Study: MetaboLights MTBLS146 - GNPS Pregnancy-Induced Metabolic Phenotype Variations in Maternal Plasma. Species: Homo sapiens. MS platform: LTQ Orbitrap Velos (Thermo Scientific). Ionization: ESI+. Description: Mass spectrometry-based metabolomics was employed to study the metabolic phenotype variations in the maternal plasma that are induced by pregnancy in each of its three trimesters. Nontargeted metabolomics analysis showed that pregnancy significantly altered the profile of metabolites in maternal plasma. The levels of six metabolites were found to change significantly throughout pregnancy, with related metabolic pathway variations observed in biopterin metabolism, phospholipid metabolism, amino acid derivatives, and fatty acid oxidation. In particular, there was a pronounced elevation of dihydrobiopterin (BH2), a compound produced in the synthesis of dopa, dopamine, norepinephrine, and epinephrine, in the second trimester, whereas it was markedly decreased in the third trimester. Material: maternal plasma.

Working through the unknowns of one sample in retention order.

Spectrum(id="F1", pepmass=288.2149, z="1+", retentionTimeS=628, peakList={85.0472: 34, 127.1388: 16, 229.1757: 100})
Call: Best ion formula, uncertain: C15H30NO4+. This scan alone may not settle the call. Much of the strong signal is not assigned to this ion.

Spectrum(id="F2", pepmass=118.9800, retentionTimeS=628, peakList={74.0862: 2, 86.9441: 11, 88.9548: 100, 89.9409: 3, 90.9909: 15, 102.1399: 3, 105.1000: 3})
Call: Reads as inorganic or metal-containing ion. This scan alone may not settle the call.

Spectrum(id="F3", pepmass=229.1418, z="1+", retentionTimeS=630, peakList={111.0110: 5, 129.0621: 35, 141.1776: 3, 147.0536: 43, 183.1387: 3, 187.1777: 6, 193.1422: 11, 197.1808: 8, 201.0261: 5, 211.1322: (100, "C12H19O3+")})
Call: Best ion formula, uncertain: C12H21O4+. This scan alone may not settle the call.
